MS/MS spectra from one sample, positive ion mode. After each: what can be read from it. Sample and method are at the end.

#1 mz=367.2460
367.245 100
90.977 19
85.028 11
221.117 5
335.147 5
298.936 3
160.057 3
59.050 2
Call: By mass alone: 85.028 C4H5O2+, 59.050 C3H7O+. No formula scored well. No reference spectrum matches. tR 5.2 min.

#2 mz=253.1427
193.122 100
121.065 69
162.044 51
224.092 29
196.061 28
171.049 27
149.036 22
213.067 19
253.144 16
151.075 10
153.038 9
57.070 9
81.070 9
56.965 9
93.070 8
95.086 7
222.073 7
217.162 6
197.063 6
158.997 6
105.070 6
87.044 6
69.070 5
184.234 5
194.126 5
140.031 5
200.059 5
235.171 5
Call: Ion C14H21O4+, likely [M+H]+ of C14H20O4; structure open. This scan alone may not settle the call. tR 5.0 min.
Assigned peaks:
- 57.070 = C4H9+ (C10H12O4 lost)
- 69.070 = C5H9+ (C9H12O4 lost)
- 81.070 = C6H9+ (C8H12O4 lost)
- 87.044 = C4H7O2+ (C10H14O2 lost)
- 93.070 = C7H9+ (C7H12O4 lost)
- 95.086 = C7H11+ (C7H10O4 lost)
- 105.070 = C8H9+ (C6H12O4 lost)
- 121.065 = C8H9O+ (C6H12O3 lost)
- 151.075 = C9H11O2+ (C5H10O2 lost)
- 193.122 = C12H17O2+ (C2H4O2 lost)
- 253.144 = C14H21O4+ (precursor)

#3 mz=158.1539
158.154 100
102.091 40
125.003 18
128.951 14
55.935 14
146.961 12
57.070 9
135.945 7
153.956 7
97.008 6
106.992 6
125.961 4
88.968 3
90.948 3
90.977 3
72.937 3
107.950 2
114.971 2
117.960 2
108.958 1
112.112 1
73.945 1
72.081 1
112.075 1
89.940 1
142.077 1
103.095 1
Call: Ion C9H20NO+, likely [M+H]+ of C9H19NO; structure open. tR 5.0 min.

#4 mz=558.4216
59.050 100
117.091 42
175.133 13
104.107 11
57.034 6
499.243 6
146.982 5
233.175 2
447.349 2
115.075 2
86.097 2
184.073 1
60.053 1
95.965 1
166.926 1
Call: Likely PPG (9), CC(O)COC(C)COC(C)COC(C)COC(C)COC(C)COC(C)COC(C)COC(C)CO (C27H56O10, [M+NH4]+). Class: Organooxygen compounds. tR 5.0 min.
Assigned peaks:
- 57.034 = C3H5O+
- 59.050 = C3H7O+
- 117.091 = C6H13O2+
- 175.133 = C9H19O3+
Ranked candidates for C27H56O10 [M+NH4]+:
- PPG (9), CC(O)COC(C)COC(C)COC(C)COC(C)COC(C)COC(C)COC(C)COC(C)CO 0.77
- something else 0.23

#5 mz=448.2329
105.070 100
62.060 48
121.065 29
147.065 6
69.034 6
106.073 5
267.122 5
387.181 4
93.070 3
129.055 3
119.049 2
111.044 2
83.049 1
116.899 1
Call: Tentative formulas, best first: C24H34NO7+ (score 0.87, explains 92%). Under C24H34NO7+: main product ions: 387.181 C22H27O6+, 267.122 C14H19O5+, 147.065 C6H11O4+, 121.065 C8H9O+, 105.070 C8H9+, 69.034 C4H5O+. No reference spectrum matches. tR 5.1 min.

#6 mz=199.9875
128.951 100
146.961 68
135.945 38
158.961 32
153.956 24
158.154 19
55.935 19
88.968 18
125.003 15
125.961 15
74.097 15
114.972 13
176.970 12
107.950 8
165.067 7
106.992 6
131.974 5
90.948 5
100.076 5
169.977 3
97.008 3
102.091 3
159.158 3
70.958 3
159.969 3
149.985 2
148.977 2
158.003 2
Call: Likely inorganic or metal-containing ion. tR 5.1 min.

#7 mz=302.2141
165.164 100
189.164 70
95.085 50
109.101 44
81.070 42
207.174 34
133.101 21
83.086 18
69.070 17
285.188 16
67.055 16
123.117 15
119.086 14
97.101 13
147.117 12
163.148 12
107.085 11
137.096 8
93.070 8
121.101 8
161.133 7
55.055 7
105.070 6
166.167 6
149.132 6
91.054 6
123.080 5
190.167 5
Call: Best ion formula, uncertain: C16H32NO2S+. tR 5.2 min.
Assigned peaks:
- 55.055 = C4H7+
- 67.055 = C5H7+
- 69.070 = C5H9+
- 81.070 = C6H9+
- 83.086 = C6H11+
- 91.054 = C7H7+
- 93.070 = C7H9+
- 95.085 = C7H11+
- 97.101 = C7H13+
- 105.070 = C8H9+ (C8H23NO2S lost)
- 107.085 = C8H11+ (C8H21NO2S lost)
- 109.101 = C8H13+ (C8H19NO2S lost)
- 119.086 = C9H11+ (C7H21NO2S lost)
- 121.101 = C9H13+ (C7H19NO2S lost)
- 123.080 = C8H11O+ (C8H21NOS lost)
- 123.117 = C9H15+ (C7H17NO2S lost)
- 133.101 = C10H13+ (C6H19NO2S lost)
- 137.096 = C9H13O+ (C7H19NOS lost)
- 147.117 = C11H15+ (C5H17NO2S lost)
- 149.132 = C11H17+ (C5H15NO2S lost)
- 161.133 = C12H17+ (C4H15NO2S lost)
- 163.148 = C12H19+ (C4H13NO2S lost)
- 165.164 = C12H21+ (C4H11NO2S lost)
- 189.164 = C14H21+ (C2H11NO2S lost)
- 207.174 = C14H23O+ (C2H9NOS lost)
- 285.188 = C16H29O2S+ (NH3 lost)

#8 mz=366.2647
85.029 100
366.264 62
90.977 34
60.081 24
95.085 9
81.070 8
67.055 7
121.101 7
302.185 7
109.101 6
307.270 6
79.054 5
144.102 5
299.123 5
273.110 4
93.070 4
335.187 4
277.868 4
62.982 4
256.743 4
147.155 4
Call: Tentatively the lipid CAR 14:3 (C21H35NO4, [M+H]+). tR 5.0 min.
Assigned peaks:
- 60.081 = C3H10N+
- 67.055 = C5H7+
- 79.054 = C6H7+
- 81.070 = C6H9+
- 85.029 = C4H5O2+
- 93.070 = C7H9+
- 95.085 = C7H11+
- 109.101 = C8H13+
- 121.101 = C9H13+
- 144.102 = C7H14NO2+
- 366.264 = C21H36NO4+ (precursor)

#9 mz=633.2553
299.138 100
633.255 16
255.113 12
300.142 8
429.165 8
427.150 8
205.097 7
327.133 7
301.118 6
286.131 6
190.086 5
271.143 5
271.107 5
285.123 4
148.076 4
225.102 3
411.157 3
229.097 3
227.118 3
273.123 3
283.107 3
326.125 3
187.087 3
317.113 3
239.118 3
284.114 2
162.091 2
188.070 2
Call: Best ion formula, uncertain: C33H37N4O9+. tR 5.0 min.
Assigned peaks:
- 190.086 = C11H12NO2+
- 205.097 = C11H13N2O2+
- 255.113 = C15H15N2O2+
- 271.107 = C15H15N2O3+
- 271.143 = C16H19N2O2+
- 285.123 = C16H17N2O3+
- 299.138 = C17H19N2O3+
- 301.118 = C16H17N2O4+
- 327.133 = C18H19N2O4+
- 427.150 = C22H23N2O7+
- 429.165 = C22H25N2O7+
- 633.255 = C33H37N4O9+ (precursor)

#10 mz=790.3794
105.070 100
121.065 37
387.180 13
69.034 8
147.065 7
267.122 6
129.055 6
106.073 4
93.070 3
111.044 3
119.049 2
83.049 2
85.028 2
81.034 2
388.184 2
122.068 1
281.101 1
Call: Best ion formula, uncertain: C44H56NO12+. This ion alone may not settle the call. tR 5.1 min.
Assigned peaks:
- 69.034 = C4H5O+
- 105.070 = C8H9+
- 121.065 = C8H9O+
- 129.055 = C6H9O3+
- 147.065 = C6H11O4+
- 267.122 = C14H19O5+
- 387.180 = C22H27O6+

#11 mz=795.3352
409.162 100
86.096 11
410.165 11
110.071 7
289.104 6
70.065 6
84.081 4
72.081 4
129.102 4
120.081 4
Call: By mass alone: 110.071 C5H8N3+, 86.096 C5H12N+, 70.065 C4H8N+. No formula scored well. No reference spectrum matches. tR 5.0 min.

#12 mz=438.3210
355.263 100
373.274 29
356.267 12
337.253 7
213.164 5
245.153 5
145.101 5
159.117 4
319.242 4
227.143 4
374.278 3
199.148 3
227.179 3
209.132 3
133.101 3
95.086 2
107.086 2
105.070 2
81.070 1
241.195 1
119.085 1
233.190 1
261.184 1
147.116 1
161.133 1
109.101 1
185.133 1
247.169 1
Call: Best ion formula, uncertain: C25H44NO5+. tR 5.0 min.
Assigned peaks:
- 145.101 = C11H13+
- 159.117 = C12H15+
- 213.164 = C16H21+
- 337.253 = C24H33O+ (CH11NO4 lost)
- 355.263 = C24H35O2+ (CH9NO3 lost)
- 373.274 = C24H37O3+ (CH7NO2 lost)

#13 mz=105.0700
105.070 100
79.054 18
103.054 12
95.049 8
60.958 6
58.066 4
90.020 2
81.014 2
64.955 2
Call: The ion is C8H9+. This scan alone may not settle the call. tR 5.1 min.

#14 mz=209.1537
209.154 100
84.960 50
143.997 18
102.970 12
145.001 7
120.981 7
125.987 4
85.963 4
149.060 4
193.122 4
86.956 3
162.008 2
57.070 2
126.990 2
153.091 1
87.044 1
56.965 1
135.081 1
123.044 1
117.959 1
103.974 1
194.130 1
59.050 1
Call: Best ion formula, uncertain: C13H21O2+. This ion alone may not settle the call. tR 5.1 min.

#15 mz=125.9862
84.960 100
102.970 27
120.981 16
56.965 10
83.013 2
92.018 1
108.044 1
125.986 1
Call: Reads as calcium adduct ion (CaC3H4NO2+). tR 5.0 min.

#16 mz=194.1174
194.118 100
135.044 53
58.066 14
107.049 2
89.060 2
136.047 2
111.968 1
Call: [M]+ of C11H16NO2; best candidate, uncertain: (4-carboxyphenyl)methyl-trimethylazanium, C[N+](C)(C)Cc1ccc(C(=O)O)cc1. tR 5.2 min.
Assigned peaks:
- 58.066 = C3H8N+ (C8H8O2 lost)
- 107.049 = C7H7O+ (C4H9NO lost)
- 135.044 = C8H7O2+ (C3H9N lost)
- 194.118 = C11H16NO2+ (precursor)
Ranked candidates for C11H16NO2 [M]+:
- (4-carboxyphenyl)methyl-trimethylazanium, C[N+](C)(C)Cc1ccc(C(=O)O)cc1 0.58
- (3-carboxyphenyl)methyl-trimethylazanium, C[N+](C)(C)Cc1cccc(C(=O)O)c1 0.06
- something else 0.36

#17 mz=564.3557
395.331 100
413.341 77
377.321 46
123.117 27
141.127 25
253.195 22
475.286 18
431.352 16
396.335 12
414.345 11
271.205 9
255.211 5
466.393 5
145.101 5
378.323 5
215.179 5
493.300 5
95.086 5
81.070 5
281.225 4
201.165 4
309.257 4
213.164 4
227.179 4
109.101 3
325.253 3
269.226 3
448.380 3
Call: Ion C28H54NO8S+, likely [M+NH4]+ of C28H50O8S; structure open. tR 4.9 min.

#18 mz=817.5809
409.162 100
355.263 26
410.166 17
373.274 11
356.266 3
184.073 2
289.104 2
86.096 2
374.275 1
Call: The ion is C48H81O10+. tR 5.0 min.

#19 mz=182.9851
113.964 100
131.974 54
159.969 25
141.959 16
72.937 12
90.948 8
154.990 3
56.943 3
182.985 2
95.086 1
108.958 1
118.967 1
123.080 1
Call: Likely inorganic or metal-containing ion. tR 5.0 min.
